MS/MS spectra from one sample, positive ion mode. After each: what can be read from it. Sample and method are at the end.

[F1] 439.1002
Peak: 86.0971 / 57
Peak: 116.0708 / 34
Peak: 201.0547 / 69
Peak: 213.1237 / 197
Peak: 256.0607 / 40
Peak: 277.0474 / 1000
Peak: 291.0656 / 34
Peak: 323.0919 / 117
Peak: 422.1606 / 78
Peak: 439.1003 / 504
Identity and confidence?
Ion C21H20NaO9+, likely [M+Na]+ of C21H20O9; structure open. RT 226 s.
Possible structures for C21H20O9 [M+Na]+ (probability): Cc1cc(O)c2c(c1)C(=O)c1cccc(OC3OC(CO)C(O)C(O)C3O)c1C2=O (0.17); Chrysophanein, Cc1cc(OC2OC(CO)C(O)C(O)C2O)c2c(c1)C(=O)c1cccc(O)c1C2=O (0.09); Toringin, O=c1cc(-c2ccccc2)oc2cc(O)cc(OC3OC(CO)C(O)C(O)C3O)c12 (0.04); none of these (0.70)
Peak assignments: 439.1003 C21H20NaO9+ precursor; 323.0919 C19H15O5+; 277.0474 C15H10NaO4+; 201.0547 C12H9O3+

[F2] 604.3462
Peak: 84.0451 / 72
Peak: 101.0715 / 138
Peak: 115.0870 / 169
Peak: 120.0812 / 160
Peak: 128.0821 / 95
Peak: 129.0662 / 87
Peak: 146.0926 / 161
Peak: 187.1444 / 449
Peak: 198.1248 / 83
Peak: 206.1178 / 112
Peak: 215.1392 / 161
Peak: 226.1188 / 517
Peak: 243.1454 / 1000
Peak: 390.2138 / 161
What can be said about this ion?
By mass alone: 146.0926 C5H12N3O2+, 129.0662 C5H9N2O2+, 128.0821 C5H10N3O+, 120.0812 C8H10N+, 115.0870 C5H11N2O+, 101.0715 C4H9N2O+, 84.0451 C4H6NO+. RT 228 s.

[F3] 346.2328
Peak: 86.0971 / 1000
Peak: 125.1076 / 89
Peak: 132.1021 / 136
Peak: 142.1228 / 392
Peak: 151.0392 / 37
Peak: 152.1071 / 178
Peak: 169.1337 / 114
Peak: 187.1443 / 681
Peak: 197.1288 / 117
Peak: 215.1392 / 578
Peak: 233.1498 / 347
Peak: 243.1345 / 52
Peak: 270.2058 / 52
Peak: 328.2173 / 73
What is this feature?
[M+H]+ of C16H31N3O5; a weak lead is Thr-Leu-Ile, CCC(C)C(NC(=O)C(CC(C)C)NC(=O)C(N)C(C)O)C(=O)O or something close to it. RT 228 s.
Possible structures for C16H31N3O5 [M+H]+ (probability): Thr-Ile-Ile, CCC(C)C(NC(=O)C(NC(=O)C(N)C(C)O)C(C)CC)C(=O)O (0.13); Thr-Ile-Leu, CCC(C)C(NC(=O)C(N)C(C)O)C(=O)NC(CC(C)C)C(=O)O (0.07); Thr-Leu-Ile, CCC(C)C(NC(=O)C(CC(C)C)NC(=O)C(N)C(C)O)C(=O)O (0.05); none of these (0.75)
Peak assignments: 270.2058 C15H28NO3+ (loss of CH4N2O2); 243.1345 C11H19N2O4+; 233.1498 C10H21N2O4+; 215.1392 C10H19N2O3+; 197.1288 C10H17N2O2+; 187.1443 C9H19N2O2+; 169.1337 C9H17N2O+; 152.1071 C9H14NO+; 142.1228 C8H16NO+; 132.1021 C6H14NO2+; 125.1076 C7H13N2+; 86.0971 C5H12N+

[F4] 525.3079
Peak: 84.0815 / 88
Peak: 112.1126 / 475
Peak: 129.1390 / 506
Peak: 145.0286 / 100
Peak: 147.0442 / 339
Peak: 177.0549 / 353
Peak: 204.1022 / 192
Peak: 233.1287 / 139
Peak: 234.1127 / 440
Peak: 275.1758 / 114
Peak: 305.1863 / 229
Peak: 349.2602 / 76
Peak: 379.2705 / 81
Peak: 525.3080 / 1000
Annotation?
[M+H]+ of C29H40N4O5; a weak lead is COc1cc(C=CC(=O)N(CCCNCCCCNCCCN)C(=O)C=Cc2ccc(O)cc2)ccc1O or something close to it. RT 229 s.
Possible structures for C29H40N4O5 [M+H]+ (probability): COc1cc(C=CC(=O)N(CCCNCCCCNCCCN)C(=O)C=Cc2ccc(O)cc2)ccc1O (0.35); none of these (0.65)
Peak assignments: 525.3080 C29H41N4O5+ precursor; 379.2705 C20H35N4O3+; 349.2602 C19H33N4O2+; 305.1863 C17H25N2O3+; 275.1758 C16H23N2O2+; 234.1127 C13H16NO3+; 233.1287 C13H17N2O2+; 204.1022 C12H14NO2+; 177.0549 C10H9O3+; 147.0442 C9H7O2+; 145.0286 C9H5O2+; 129.1390 C7H17N2+; 112.1126 C7H14N+; 84.0815 C5H10N+

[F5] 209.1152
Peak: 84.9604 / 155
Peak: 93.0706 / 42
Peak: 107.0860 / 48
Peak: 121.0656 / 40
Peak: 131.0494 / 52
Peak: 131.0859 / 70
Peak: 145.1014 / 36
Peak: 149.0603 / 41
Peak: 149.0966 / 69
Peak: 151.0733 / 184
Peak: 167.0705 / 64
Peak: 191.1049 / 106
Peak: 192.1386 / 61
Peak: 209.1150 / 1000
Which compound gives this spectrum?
Precursor loses H2O to 191.1049. RT 229 s.

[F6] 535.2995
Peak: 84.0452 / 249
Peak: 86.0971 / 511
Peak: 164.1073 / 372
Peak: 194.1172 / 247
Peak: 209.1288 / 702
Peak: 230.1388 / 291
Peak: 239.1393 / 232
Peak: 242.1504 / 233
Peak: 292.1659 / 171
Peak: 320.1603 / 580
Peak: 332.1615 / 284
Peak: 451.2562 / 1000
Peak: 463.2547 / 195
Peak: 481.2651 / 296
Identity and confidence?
By mass alone: 86.0971 C5H12N+, 84.0452 C4H6NO+. RT 230 s.

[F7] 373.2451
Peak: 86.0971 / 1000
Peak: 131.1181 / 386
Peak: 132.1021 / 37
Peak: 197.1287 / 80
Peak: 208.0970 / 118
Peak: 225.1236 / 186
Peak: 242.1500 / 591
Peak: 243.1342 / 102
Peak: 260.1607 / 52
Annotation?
[M+H]+ of C17H32N4O5; a weak lead is Gln-Leu-Ile, CCC(C)C(NC(=O)C(CC(C)C)NC(=O)C(N)CCC(N)=O)C(=O)O or something close to it. RT 230 s.
Peak assignments: 260.1607 C11H22N3O4+; 243.1342 C11H19N2O4+; 242.1500 C11H20N3O3+; 225.1236 C11H17N2O3+; 197.1287 C10H17N2O2+; 131.1181 C6H15N2O+; 86.0971 C5H12N+

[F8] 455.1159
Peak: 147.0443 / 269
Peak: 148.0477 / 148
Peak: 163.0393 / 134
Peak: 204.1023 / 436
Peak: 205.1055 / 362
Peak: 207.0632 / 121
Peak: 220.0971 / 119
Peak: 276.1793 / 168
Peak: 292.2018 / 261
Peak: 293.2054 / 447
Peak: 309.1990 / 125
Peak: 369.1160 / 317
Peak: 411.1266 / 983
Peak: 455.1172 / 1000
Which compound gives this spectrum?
Ion formula C18H24NaO12+; adduct and structure open. Another ion of the same compound would help confirm this. RT 231 s.

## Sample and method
Species: Mus musculus
MS platform: Q Exactive
Preparation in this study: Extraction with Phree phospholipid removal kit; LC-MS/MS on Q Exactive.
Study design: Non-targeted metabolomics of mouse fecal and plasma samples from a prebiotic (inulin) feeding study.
Treatment: inulin prebiotic
Extract: Phree phospholipid removal kit
Project: Plasma and Fecal Samples
Keywords: metabolomics, plasma
